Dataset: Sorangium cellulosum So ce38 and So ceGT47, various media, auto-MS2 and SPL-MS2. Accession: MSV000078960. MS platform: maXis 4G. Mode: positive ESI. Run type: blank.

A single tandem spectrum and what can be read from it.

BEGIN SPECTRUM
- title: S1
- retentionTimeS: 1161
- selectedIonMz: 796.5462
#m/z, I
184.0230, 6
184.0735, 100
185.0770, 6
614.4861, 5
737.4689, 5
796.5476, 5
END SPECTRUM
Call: C44H79NO9P+; most likely C44H78NO9P as [M+H]+. No structure assigned. Confidence 0.81.
